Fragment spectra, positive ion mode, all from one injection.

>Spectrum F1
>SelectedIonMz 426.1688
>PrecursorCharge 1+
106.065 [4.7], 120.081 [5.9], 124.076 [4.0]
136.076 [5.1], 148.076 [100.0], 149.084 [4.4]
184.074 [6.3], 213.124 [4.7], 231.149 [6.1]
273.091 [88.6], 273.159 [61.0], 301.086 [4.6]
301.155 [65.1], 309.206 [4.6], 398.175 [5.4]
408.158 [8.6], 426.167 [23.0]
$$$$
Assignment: Tentative formulas, best first: C19H28N3O6S+, score 0.25. Low-mass fragments fit 120.081 C8H10N+. RT = 140 s

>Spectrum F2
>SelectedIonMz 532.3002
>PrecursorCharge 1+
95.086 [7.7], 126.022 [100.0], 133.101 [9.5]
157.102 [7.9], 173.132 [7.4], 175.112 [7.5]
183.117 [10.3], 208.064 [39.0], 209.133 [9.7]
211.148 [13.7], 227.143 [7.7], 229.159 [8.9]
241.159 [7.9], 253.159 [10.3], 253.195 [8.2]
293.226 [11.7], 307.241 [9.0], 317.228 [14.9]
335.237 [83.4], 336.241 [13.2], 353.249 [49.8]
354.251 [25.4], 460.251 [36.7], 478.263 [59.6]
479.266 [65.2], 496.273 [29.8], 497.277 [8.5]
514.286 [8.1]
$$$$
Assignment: Low-mass fragments fit 173.132 C13H17+, 157.102 C12H13+, 133.101 C10H13+, 95.086 C7H11+. RT = 155 s

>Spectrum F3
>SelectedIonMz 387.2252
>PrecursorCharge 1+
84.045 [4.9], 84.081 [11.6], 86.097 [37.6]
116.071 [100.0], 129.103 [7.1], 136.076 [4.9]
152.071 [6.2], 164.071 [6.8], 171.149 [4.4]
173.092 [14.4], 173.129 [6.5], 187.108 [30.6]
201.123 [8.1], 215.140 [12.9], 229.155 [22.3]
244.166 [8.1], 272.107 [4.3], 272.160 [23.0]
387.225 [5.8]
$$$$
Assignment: C17H31N4O6+; most likely C17H30N4O6 as [M+H]+. No structure assigned. (p = 0.81). RT = 124 s.
Peak assignments: 387.225: precursor | 272.160: C12H22N3O4+ (C5H9NO2 lost) | 244.166: C11H22N3O3+ (C6H9NO3 lost) | 229.155: C11H21N2O3+ (C6H10N2O3 lost) | 215.140: C10H19N2O3+ (C7H12N2O3 lost) | 201.123: C9H17N2O3+ (C8H14N2O3 lost) | 187.108: C8H15N2O3+ | 173.129: C8H17N2O2+ | 173.092: C7H13N2O3+ | 171.149: C9H19N2O+ | 164.071: C9H10NO2+ | 152.071: C8H10NO2+ | 136.076: C8H10NO+ | 129.103: C6H13N2O+ | 116.071: C5H10NO2+ | 86.097: C5H12N+ | 84.081: C5H10N+ | 84.045: C4H6NO+

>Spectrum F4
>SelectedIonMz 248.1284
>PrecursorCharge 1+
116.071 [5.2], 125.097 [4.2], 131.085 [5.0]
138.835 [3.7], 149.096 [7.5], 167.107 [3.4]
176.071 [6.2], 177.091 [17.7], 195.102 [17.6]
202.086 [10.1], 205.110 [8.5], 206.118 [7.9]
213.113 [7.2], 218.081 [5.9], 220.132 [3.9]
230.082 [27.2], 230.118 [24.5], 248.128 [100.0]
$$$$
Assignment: Composition C14H18NO3+; not identified further. (p = 0.97). RT = 133 s.
Peak assignments: 248.128: precursor | 230.118: C14H16NO2+ (H2O lost) | 218.081: C12H12NO3+ (C2H6 lost) | 206.118: C12H16NO2+ (C2H2O lost) | 205.110: C12H15NO2+• | 202.086: C12H12NO2+ (C2H6O lost) | 195.102: C11H15O3+ (C3H3N lost) | 177.091: C11H13O2+ (C3H5NO lost) | 176.071: C10H10NO2+ (C4H8O lost) | 167.107: C10H15O2+ (C4H3NO lost) | 149.096: C10H13O+ (C4H5NO2 lost) | 131.085: C10H11+ (C4H7NO3 lost) | 125.097: C8H13O+ (C6H5NO2 lost) | 116.071: C5H10NO2+ (C9H8O lost)
Candidates for C14H17NO3 [M+H]+, with the chance of each: COc1cc2c(cc1OC)C(=CC(C)=O)NCC2, p=0.11 | something else, p=0.89

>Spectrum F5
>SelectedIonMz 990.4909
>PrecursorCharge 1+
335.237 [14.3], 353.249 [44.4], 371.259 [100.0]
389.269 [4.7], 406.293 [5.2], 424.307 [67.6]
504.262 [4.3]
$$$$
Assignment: C48H80NO16S2+; most likely C24H38O8S as [2M+NH4]+. No structure assigned. This ion alone may not settle the call. (p = 0.79). RT = 214 s.
Peak assignments: 389.269: C24H37O4+ | 371.259: C24H35O3+ | 353.249: C24H33O2+ | 335.237: C24H31O+

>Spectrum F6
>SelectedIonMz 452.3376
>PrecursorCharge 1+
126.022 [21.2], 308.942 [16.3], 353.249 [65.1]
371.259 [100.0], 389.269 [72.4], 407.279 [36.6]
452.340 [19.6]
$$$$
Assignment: C26H46NO5+; most likely C26H42O5 as [M+NH4]+. No structure assigned. (p = 0.85). RT = 242 s.
Peak assignments: 452.340: precursor | 407.279: C24H39O5+ (C2H7N lost) | 389.269: C24H37O4+ (C2H9NO lost) | 371.259: C24H35O3+ (C2H11NO2 lost) | 353.249: C24H33O2+ (C2H13NO3 lost)
Candidates for C26H42O5 [M+NH4]+, with the chance of each: CCOC(=O)CCC(C)C1CCC2C3C(O)CC4CC(O)CCC4(C)C3CC(=O)C12C (in silico), p=0.14 | something else, p=0.86

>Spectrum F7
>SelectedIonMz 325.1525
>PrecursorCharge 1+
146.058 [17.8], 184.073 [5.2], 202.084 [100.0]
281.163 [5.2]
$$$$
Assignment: C17H22N2NaO3+; most likely C17H22N2O3 as [M+Na]+. No structure assigned. (p = 0.72). RT = 150 s.
Peak assignments: 281.163: C16H22N2NaO+ (CO2 lost) | 202.084: C10H13NNaO2+ (C7H9NO lost) | 184.073: C10H11NNaO+ (C7H11NO2 lost) | 146.058: C7H9NNaO+ (C10H13NO2 lost)

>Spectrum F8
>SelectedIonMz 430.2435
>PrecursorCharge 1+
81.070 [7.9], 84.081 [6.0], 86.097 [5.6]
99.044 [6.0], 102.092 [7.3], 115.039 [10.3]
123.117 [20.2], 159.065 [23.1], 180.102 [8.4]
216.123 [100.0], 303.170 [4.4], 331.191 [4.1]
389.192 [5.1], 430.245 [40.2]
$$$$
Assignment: Likely COC(=O)CCC(=O)OCCN1C(C)(C)CC(OC(=O)CCC(=O)OC)CC1(C)C (C21H35NO8, [M+H]+). Class: Carboxylic acids and derivatives. (p = 0.76). RT = 146 s.
Peak assignments: 430.245: precursor | 331.191: C20H27O4+ (CH9NO4 lost) | 216.123: C10H18NO4+ | 180.102: C10H14NO2+ | 159.065: C7H11O4+ (*CCOC(=O)CCC(=O)OC) | 123.117: C9H15+ | 115.039: C5H7O3+ (*C(=O)CCC(=O)OC) | 102.092: C5H12NO+ | 99.044: C5H7O2+ | 86.097: C5H12N+ | 84.081: C5H10N+ tetrahydropyridinium (piperidine type) | 81.070: C6H9+
Candidates for C21H35NO8 [M+H]+, with the chance of each: COC(=O)CCC(=O)OCCN1C(C)(C)CC(OC(=O)CCC(=O)OC)CC1(C)C, p=0.76 | something else, p=0.24

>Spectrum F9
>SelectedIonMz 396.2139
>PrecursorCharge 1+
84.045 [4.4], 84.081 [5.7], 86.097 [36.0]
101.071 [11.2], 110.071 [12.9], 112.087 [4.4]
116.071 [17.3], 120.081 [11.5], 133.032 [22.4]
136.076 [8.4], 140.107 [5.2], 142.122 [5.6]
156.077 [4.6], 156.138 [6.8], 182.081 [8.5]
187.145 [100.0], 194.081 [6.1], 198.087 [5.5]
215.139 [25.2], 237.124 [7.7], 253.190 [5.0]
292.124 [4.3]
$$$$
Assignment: C19H30N3O6+; most likely C19H29N3O6 as [M+H]+. No structure assigned. Class: Polypeptides. (p = 0.94). RT = 126 s.
Peak assignments: 237.124: C12H17N2O3+ (C7H13NO3 lost) | 215.139: C10H19N2O3+ (C9H11NO3 lost) | 198.087: C8H12N3O3+ (C11H18O3 lost) | 194.081: C10H12NO3+ | 187.145: C9H19N2O2+ | 182.081: C9H12NO3+ | 156.138: C9H18NO+ | 156.077: C6H10N3O2+ | 142.122: C8H16NO+ | 140.107: C8H14NO+ | 136.076: C8H10NO+ | 120.081: C8H10N+ | 116.071: C5H10NO2+ | 112.087: C5H10N3+ | 110.071: C5H8N3+ | 101.071: C4H9N2O+ | 86.097: C5H12N+ | 84.081: C5H10N+ | 84.045: C4H6NO+
Candidates for C19H29N3O6 [M+H]+, with the chance of each: Thr-Leu-Tyr, CC(C)CC(NC(=O)C(N)C(C)O)C(=O)NC(Cc1ccc(O)cc1)C(=O)O, p=0.27 | Thr-Ile-Tyr, CCC(C)C(NC(=O)C(N)C(C)O)C(=O)NC(Cc1ccc(O)cc1)C(=O)O, p=0.11 | something else, p=0.62

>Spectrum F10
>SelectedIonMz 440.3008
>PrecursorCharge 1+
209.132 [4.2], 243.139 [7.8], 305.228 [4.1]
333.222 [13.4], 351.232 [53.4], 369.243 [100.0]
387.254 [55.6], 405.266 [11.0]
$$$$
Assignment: C24H42NO6+; most likely C24H38O6 as [M+NH4]+. No structure assigned. Class: Steroids and steroid derivatives. (p = 0.86). RT = 217 s.
Peak assignments: 405.266: C24H37O5+ (H2O + NH3 lost) | 387.254: C24H35O4+ (2 H2O + NH3 lost) | 369.243: C24H33O3+ (H9NO3 lost) | 351.232: C24H31O2+ (H11NO4 lost) | 305.228: C23H29+ (CH13NO6 lost) | 209.132: C16H17+
Candidates for C24H38O6 [M+NH4]+, with the chance of each: CC(CCC(=O)O)C1CCC2C3C(=O)C(O)C4CC(O)CCC4(C)C3CC(O)C12C, p=0.15 | CC(CCC(=O)O)C1CCC2C3C(O)CC4CC(O)CCC4(C)C3C(=O)C(O)C12C, p=0.11 | CC(CCC(=O)O)C1CCC2C3C(O)CC4CC(=O)C(O)CC4(C)C3CC(O)C12C, p=0.05 | something else, p=0.69

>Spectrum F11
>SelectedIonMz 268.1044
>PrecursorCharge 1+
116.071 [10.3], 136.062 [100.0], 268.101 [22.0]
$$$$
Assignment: Tentatively Adenosine, Nc1ncnc2c1ncn2C1OC(CO)C(O)C1O or a related isomer (C10H13N5O4, [M+H]+). (p = 0.60). RT = 39 s.
Peak assignments: 136.062: C5H6N5+ (C5H8O4 lost) | 116.071: C5H10NO2+ (C5H4N4O2 lost)
Candidates for C10H13N5O4 [M+H]+, with the chance of each: Adenosine, Nc1ncnc2c1ncn2C1OC(CO)C(O)C1O, p=0.30 | something else, p=0.70

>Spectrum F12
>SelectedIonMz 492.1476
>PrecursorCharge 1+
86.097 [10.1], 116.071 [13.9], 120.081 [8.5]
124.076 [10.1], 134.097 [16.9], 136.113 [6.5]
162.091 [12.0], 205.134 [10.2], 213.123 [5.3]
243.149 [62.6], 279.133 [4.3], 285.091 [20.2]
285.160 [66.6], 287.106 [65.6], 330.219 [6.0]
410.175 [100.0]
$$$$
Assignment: Tentative formulas, best first: C19H30N3O8S2+, score 0.14. Low-mass fragments fit 136.113 C9H14N+, 134.097 C9H12N+, 124.076 C7H10NO+, 120.081 C8H10N+, 116.071 C5H10NO2+, 86.097 C5H12N+. RT = 130 s

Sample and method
Organism: Mus musculus
Acquired on: Q Exactive
Material: feces
Dataset: IHCair BSH mouse fecal QE
